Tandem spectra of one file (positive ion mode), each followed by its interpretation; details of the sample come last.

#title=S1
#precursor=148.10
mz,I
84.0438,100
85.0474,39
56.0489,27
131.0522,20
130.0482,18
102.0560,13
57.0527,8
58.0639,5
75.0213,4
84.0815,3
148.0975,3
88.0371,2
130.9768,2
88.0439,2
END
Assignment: Reads as inorganic or metal-containing ion. A better scan would help confirm this. Estimated probability 0.78. It comes off at 1.1 min.

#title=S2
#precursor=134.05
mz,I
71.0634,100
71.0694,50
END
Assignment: Reads as inorganic or metal-containing ion. A better scan would help confirm this. Estimated probability 0.78. It comes off at 1.0 min.

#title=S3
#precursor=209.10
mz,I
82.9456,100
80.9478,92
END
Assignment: Reads as inorganic or metal-containing ion. Estimated probability 0.80. It comes off at 1.0 min.

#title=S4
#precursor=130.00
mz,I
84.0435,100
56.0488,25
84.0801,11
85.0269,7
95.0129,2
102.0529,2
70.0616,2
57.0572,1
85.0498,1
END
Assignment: Reads as inorganic or metal-containing ion. A better scan would help confirm this. Estimated probability 0.78. It comes off at 1.1 min.

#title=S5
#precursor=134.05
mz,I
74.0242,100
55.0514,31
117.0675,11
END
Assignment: Reads as inorganic or metal-containing ion. A better scan would help confirm this. Estimated probability 0.78. It comes off at 1.1 min.

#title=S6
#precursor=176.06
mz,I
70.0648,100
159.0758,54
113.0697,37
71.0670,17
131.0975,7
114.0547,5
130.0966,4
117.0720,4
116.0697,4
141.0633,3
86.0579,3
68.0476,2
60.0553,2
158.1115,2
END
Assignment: Reads as inorganic or metal-containing ion. A better scan would help confirm this. Estimated probability 0.78. It comes off at 1.1 min.

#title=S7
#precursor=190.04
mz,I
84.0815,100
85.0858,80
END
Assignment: Reads as inorganic or metal-containing ion. A better scan would help confirm this. Estimated probability 0.78. It comes off at 1.1 min.

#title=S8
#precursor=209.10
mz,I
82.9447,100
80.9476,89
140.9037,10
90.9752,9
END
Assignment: Reads as inorganic or metal-containing ion. Estimated probability 0.80. It comes off at 1.0 min.

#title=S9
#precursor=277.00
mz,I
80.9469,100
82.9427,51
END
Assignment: Reads as inorganic or metal-containing ion. A better scan would help confirm this. Estimated probability 0.78. It comes off at 1.0 min.

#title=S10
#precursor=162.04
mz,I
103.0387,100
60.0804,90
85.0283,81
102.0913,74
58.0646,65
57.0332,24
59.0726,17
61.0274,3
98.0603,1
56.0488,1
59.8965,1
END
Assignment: Unassigned. It comes off at 1.1 min.

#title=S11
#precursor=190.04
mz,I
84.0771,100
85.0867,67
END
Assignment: Reads as inorganic or metal-containing ion. A better scan would help confirm this. Estimated probability 0.78. It comes off at 1.0 min.

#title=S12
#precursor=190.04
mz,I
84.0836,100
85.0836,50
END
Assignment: Reads as inorganic or metal-containing ion. A better scan would help confirm this. Estimated probability 0.78. It comes off at 1.0 min.

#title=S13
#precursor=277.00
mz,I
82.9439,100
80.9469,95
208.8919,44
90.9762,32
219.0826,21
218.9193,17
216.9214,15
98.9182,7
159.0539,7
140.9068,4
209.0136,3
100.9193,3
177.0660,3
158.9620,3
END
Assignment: Reads as inorganic or metal-containing ion. Estimated probability 0.80. It comes off at 1.0 min.

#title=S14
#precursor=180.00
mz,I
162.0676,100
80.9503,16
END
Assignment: Reads as inorganic or metal-containing ion. A better scan would help confirm this. Estimated probability 0.78. It comes off at 1.0 min.

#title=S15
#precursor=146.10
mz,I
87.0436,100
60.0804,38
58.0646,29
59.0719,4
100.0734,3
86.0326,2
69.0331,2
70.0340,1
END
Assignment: Reads as inorganic or metal-containing ion. A better scan would help confirm this. Estimated probability 0.78. It comes off at 1.1 min.

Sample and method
Organism or sample type: Mus musculus
MS platform: ABI Sciex 5600 TripleTOF
Material: serum
Treatment: PCB126
Genotype: wild type
Sample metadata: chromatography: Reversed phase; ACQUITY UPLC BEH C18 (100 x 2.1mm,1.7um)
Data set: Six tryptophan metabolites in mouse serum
